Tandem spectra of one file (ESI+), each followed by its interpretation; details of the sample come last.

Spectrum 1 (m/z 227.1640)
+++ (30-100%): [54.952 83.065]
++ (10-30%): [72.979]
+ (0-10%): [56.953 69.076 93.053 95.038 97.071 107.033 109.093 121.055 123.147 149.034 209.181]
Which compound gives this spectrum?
The ion is C13H23O3+. This scan alone may not settle the call. Much of the strong signal is not assigned to this ion. Retention 197 s.

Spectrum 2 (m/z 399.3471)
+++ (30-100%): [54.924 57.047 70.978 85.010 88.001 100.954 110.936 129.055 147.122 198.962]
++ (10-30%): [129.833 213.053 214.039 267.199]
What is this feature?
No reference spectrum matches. No formula scored well. Retention 197 s.

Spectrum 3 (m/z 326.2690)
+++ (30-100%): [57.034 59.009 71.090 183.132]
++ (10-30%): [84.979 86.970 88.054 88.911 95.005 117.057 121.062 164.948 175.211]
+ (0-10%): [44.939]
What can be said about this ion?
Best ion formula, uncertain: C19H36NO3+. Much of the strong signal is not assigned to this ion. Retention 197 s.

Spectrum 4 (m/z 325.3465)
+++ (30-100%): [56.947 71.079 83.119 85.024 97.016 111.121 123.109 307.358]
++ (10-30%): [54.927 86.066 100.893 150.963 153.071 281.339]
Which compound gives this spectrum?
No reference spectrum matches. No formula scored well. Retention 197 s.

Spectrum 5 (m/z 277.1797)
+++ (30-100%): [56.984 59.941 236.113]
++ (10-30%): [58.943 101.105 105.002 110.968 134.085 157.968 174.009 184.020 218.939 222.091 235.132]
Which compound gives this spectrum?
Best ion formula, uncertain: C17H25O3+. Much of the strong signal is not assigned to this ion. Retention 197 s.

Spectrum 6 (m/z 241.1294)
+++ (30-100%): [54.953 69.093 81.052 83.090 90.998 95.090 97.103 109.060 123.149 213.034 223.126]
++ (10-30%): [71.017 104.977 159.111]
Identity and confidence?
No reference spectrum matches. No formula scored well. Retention 197 s.

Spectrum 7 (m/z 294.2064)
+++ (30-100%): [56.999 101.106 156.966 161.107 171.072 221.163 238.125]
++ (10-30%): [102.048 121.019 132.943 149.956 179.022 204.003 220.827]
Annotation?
Best ion formula, uncertain: C17H28NO3+. Much of the strong signal is not assigned to this ion. Retention 198 s.

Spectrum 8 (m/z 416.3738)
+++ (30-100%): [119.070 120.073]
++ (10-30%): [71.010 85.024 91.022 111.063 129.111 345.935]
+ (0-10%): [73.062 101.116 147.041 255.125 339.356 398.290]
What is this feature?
Best ion formula, uncertain: C24H50NO4+. Much of the strong signal is not assigned to this ion. Retention 198 s.

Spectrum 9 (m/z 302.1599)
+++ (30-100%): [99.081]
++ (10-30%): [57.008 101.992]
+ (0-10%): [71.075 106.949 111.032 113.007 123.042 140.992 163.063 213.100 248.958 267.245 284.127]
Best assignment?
Best ion formula, uncertain: C14H24NO6+. This scan alone may not settle the call. (p = 0.87). Retention 198 s.

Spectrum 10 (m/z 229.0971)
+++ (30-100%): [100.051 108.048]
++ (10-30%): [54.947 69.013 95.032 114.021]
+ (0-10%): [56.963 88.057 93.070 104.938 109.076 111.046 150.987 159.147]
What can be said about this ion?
C13H13N2O2+; most likely C13H12N2O2 as [M+H]+. No structure assigned. Retention 198 s.

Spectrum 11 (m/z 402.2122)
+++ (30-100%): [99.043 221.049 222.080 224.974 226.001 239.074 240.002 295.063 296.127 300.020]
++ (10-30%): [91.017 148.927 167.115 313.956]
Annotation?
Best ion formula, uncertain: C19H32NO8+. This scan alone may not settle the call. Much of the strong signal is not assigned to this ion. Retention 198 s.

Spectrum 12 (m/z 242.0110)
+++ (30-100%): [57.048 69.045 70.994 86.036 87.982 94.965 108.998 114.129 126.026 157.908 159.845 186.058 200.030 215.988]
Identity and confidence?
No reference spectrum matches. No formula scored well. Retention 198 s.

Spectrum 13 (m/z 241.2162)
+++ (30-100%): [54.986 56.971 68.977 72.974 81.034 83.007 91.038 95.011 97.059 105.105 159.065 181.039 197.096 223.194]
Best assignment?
Best ion formula, uncertain: C15H29O2+. Much of the strong signal is not assigned to this ion. Retention 198 s.

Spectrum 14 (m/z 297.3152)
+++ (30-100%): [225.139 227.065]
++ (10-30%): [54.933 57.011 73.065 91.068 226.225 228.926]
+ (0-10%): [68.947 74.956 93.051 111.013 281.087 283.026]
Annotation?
Best ion formula, uncertain: C20H41O+. Much of the strong signal is not assigned to this ion. Retention 198 s.

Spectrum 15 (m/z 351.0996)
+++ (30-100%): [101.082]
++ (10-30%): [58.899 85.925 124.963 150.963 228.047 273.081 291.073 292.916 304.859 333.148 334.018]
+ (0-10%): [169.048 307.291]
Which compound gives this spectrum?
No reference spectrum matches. No formula scored well. Retention 198 s.

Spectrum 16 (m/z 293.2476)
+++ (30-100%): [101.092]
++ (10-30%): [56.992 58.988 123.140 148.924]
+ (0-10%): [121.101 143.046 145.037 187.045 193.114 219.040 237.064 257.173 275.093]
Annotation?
Best ion formula, uncertain: C19H33O2+. Much of the strong signal is not assigned to this ion. Retention 198 s.

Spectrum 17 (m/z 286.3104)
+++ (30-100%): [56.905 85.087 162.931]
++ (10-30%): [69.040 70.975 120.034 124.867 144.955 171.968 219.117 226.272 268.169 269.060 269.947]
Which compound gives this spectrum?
Best ion formula, uncertain: C18H40NO+. Much of the strong signal is not assigned to this ion. Retention 198 s.

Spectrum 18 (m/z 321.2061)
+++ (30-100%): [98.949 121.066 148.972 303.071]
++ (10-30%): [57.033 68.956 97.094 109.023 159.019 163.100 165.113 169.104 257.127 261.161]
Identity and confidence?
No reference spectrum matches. No formula scored well. Retention 198 s.

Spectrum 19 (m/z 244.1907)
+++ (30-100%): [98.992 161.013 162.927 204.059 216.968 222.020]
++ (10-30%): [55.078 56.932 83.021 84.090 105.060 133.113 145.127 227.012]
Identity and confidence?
Best ion formula, uncertain: C13H26NO3+. Much of the strong signal is not assigned to this ion. Retention 198 s.

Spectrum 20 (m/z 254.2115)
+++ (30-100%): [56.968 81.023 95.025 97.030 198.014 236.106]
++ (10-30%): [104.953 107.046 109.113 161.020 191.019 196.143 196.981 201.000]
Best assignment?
Best ion formula, uncertain: C15H28NO2+. Retention 198 s.

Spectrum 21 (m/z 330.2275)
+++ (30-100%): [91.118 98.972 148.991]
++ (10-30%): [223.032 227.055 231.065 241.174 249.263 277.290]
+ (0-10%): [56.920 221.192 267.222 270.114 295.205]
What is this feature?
Best ion formula, uncertain: C17H32NO5+. Much of the strong signal is not assigned to this ion. Retention 198 s.

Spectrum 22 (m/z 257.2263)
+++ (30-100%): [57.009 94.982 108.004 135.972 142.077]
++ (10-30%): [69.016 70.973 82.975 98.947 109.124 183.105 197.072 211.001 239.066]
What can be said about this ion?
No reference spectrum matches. No formula scored well. Retention 198 s.

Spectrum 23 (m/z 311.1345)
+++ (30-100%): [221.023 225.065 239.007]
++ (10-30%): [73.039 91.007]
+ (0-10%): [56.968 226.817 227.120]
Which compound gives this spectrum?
Likely siloxane background ion. This scan alone may not settle the call. (p = 0.93). Retention 199 s.

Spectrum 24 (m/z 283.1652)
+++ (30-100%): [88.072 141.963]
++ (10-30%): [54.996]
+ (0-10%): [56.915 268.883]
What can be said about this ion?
Best ion formula, uncertain: C14H23N2O4+. This scan alone may not settle the call. Much of the strong signal is not assigned to this ion. Retention 199 s.

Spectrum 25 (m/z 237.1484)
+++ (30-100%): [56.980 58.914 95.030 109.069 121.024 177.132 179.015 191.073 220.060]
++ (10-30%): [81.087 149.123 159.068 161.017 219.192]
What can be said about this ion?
Best ion formula, uncertain: C14H21O3+. Much of the strong signal is not assigned to this ion. Retention 199 s.

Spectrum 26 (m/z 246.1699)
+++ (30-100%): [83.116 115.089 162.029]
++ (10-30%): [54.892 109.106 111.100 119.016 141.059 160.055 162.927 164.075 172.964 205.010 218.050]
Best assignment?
Best ion formula, uncertain: C12H24NO4+. Much of the strong signal is not assigned to this ion. Retention 199 s.

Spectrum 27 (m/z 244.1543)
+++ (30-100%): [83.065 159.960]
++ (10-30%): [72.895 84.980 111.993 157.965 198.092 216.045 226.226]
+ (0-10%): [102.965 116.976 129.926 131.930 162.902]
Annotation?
Best ion formula, uncertain: C12H22NO4+. Much of the strong signal is not assigned to this ion. Retention 199 s.

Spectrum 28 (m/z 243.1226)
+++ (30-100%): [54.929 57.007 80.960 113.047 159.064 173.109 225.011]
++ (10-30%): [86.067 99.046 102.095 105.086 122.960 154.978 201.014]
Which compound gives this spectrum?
Best ion formula, uncertain: C12H19O5+. Another ion of the same compound would help confirm this. Much of the strong signal is not assigned to this ion. Retention 199 s.

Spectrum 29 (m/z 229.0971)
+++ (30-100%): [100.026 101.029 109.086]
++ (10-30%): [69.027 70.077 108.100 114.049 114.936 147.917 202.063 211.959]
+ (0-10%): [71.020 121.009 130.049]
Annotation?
Best ion formula, uncertain: C13H13N2O2+. Much of the strong signal is not assigned to this ion. Retention 199 s.

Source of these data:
Organism: Homo sapiens
MS platform: Orbitrap Eclipse
Method: MS/MS in quadrupole linear ion trap
Material: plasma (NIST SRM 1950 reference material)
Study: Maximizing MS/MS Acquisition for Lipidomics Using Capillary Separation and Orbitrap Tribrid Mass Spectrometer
